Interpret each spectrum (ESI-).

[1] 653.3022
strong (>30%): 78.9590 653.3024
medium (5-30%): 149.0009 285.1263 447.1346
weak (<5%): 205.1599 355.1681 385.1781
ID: Best ion formula, uncertain: C33H51O9P2-. Estimated probability 0.64. Energy setting: 27.5.

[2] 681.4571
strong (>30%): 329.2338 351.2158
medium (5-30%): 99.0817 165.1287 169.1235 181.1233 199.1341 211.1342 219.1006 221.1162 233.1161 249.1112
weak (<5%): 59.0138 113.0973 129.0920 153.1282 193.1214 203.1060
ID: Low-mass fragments fit 169.1235 C10H17O2-, 165.1287 C11H17O-, 99.0817 C6H11O-. Formula: undetermined. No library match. Energy setting: 27.5.

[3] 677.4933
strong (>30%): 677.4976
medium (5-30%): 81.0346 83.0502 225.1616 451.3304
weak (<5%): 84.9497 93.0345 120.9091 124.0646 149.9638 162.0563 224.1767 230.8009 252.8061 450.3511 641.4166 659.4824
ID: Tentatively O=C1CCCCC(=O)NCCCCCCNC(=O)CCCCC(=O)NCCCCCCNC(=O)CCCCC(=O)NCCCCCCN1 (C36H66N6O6, [M-H]-). Estimated probability 0.66. Energy setting: 27.5.
Chance of each structure for C36H66N6O6 [M-H]-: O=C1CCCCC(=O)NCCCCCCNC(=O)CCCCC(=O)NCCCCCCNC(=O)CCCCC(=O)NCCCCCCN1 (0.66); other (0.34)

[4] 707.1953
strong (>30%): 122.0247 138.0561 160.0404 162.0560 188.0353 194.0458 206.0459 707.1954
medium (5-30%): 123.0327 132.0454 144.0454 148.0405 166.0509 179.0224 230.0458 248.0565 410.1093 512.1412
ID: Low-mass fragments fit 138.0561 C7H8NO2-. Formula: undetermined. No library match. Energy setting: 27.5.

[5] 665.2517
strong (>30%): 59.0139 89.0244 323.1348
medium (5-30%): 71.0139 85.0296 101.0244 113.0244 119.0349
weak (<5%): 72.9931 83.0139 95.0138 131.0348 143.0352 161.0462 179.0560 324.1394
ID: Low-mass fragments fit 89.0244 C3H5O3-, 71.0139 C3H3O2-, 59.0139 C2H3O2-. Possible markers: 89.0244 (lactate). Formula candidates: C25H45O20-, score 0.58; C26H41N4O16-, score 0.32. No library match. Energy setting: 27.5.

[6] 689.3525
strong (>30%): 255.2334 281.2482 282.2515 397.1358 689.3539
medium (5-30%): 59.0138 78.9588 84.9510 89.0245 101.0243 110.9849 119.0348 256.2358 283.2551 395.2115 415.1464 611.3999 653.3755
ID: Low-mass fragments fit 101.0243 C4H5O3-, 89.0245 C3H5O3-, 59.0138 C2H3O2-. Formula: undetermined. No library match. Energy setting: 27.5.

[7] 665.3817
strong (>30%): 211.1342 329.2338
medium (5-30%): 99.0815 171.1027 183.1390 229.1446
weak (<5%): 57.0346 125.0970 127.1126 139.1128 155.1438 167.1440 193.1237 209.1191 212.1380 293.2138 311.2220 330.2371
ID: Low-mass fragments fit 171.1027 C9H15O3-, 99.0815 C6H11O-. Formula: undetermined. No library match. Energy setting: 27.5.

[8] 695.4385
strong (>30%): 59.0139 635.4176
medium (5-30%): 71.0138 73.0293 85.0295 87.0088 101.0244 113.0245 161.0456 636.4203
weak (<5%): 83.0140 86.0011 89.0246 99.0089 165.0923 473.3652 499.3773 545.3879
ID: Mass differences fit C2H4O2 to 635.4176. Best ion formula, uncertain: C38H63O11-. Estimated probability 0.80. Energy setting: 27.5.

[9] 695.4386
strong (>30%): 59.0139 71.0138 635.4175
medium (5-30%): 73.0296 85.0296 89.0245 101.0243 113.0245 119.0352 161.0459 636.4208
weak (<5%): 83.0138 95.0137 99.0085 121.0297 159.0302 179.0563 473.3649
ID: Mass differences fit C2H4O2 to 635.4175. Best ion formula, uncertain: C38H63O11-. Estimated probability 0.80. Energy setting: 27.5.

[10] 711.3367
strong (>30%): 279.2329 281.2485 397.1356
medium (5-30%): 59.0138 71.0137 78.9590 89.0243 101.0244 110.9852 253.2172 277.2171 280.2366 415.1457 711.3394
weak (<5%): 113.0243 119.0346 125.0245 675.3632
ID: Low-mass fragments fit 89.0243 C3H5O3-, 71.0137 C3H3O2-, 59.0138 C2H3O2-. Possible markers: 89.0243 (lactate). Formula candidates: C32H56O15P-, score 0.73. The first would be C32H57O15P as [M-H]-. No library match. Energy setting: 27.5.

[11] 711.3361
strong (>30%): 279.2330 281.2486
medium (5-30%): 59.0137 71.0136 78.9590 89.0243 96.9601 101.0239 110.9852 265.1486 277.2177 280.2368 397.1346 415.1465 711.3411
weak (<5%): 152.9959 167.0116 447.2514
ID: Low-mass fragments fit 101.0239 C4H5O3-, 71.0136 C3H3O2-, 59.0137 C2H3O2-. Formula: undetermined. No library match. Energy setting: 27.5.

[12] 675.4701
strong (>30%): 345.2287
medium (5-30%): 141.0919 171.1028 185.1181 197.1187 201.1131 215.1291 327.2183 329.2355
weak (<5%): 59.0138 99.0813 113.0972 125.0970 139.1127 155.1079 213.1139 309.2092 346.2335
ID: Low-mass fragments fit 171.1028 C9H15O3-, 141.0919 C8H13O2-. Formula candidates: C37H63N4O7-, score 0.25. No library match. Energy setting: 27.5.

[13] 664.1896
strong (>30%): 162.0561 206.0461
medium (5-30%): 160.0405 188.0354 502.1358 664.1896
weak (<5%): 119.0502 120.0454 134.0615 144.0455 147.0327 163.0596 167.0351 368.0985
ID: Formula candidates: C30H34NO16-, score 0.55. The first would be C30H35NO16 as [M-H]-. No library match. Energy setting: 27.5.

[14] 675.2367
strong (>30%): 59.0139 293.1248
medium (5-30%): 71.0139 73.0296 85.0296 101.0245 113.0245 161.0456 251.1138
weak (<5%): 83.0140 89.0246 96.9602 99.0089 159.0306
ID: Low-mass fragments fit 101.0245 C4H5O3-, 71.0139 C3H3O2-, 59.0139 C2H3O2-. Formula candidates: C27H39N4O16-, score 0.36. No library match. Energy setting: 27.5.

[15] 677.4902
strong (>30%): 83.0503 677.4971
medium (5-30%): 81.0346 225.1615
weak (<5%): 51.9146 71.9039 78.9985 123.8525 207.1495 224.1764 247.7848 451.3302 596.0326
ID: Low-mass fragments fit 83.0503 C5H7O-, 81.0346 C5H5O-. Formula: undetermined. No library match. Energy setting: 27.5.

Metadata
Study organism: Zea mays
Instrument: Q Exactive
Study: Reference metabolome of Zea mays, several tissues, redundant spectra removed
